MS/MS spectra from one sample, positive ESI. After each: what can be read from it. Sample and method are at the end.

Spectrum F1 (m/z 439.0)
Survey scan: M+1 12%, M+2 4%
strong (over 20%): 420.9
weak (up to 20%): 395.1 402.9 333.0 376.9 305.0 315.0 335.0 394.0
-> Likely inorganic or metal-containing ion. This scan alone may not settle the call. Estimated probability 0.78. RT = 10.4 min Collision energy 35.

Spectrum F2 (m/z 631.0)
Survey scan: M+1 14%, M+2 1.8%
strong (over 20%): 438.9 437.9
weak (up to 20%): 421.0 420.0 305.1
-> Likely inorganic or metal-containing ion. Estimated probability 0.65. RT = 10.4 min Collision energy 35.

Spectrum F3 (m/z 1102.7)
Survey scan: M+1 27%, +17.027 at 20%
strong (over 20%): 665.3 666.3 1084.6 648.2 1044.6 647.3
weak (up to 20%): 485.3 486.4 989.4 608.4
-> Tentative composition C60H93N8O11+. What was isolated is the M+1 isotope of that ion. Estimated probability 0.78. RT = 11.8 min Collision energy 35.

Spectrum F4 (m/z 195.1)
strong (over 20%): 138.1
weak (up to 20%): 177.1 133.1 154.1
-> Tentative composition C8H11N4O2+. This scan alone may not settle the call. RT = 11.0 min Collision energy 35.

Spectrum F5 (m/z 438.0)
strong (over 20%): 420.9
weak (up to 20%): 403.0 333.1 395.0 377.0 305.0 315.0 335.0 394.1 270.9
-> Likely inorganic or metal-containing ion. This scan alone may not settle the call. Estimated probability 0.78. RT = 10.5 min Collision energy 35.

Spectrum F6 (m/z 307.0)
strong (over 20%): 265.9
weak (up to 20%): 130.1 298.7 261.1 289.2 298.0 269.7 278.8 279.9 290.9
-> Likely inorganic or metal-containing ion. Estimated probability 0.65. RT = 14.4 min Collision energy 35.

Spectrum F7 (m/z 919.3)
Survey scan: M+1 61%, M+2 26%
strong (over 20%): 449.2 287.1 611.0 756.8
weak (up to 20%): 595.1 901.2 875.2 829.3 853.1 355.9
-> Tentative composition C39H51O25+. This scan alone may not settle the call. Estimated probability 0.72. RT = 15.8 min Collision energy 35.
Chance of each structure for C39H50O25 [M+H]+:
  CC1OC(OCC2OC(Oc3c(-c4ccc(O)cc4)oc4cc(OC5OC(CO)C(O)C(O)C5O)cc(O)c4c3=O)C(O)C(OC3OC(CO)C(O)C(O)C3O)C2O)C(O)C(O)C1O: 13%
  CC1OC(OCC2OC(OC3C(Oc4c(-c5ccc(O)c(O)c5)oc5cc(OC6OC(C)C(O)C(O)C6O)cc(O)c5c4=O)OC(CO)C(O)C3O)C(O)C(O)C2O)C(O)C(O)C1O: 5%
  CC1OC(OCC2OC(Oc3c(-c4ccc(O)cc4)oc4cc(OC5OC(CO)C(O)C(O)C5O)cc(O)c4c3=O)C(O)C(O)C2OC2OC(CO)C(O)C(O)C2O)C(O)C(O)C1O: 3%
  something else: 79%

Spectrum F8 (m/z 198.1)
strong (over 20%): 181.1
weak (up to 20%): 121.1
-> Tentative composition C10H16NO3+. The spectrum may be mixed. RT = 14.5 min Collision energy 35.

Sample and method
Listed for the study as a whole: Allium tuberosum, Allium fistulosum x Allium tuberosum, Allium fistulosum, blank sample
Acquired on: LTQ-FT (Thermo Fisher Scientific)
Sample metadata: tissue: leaf; organism: Allium tuberosum; cultivar: Kinumidori
Title: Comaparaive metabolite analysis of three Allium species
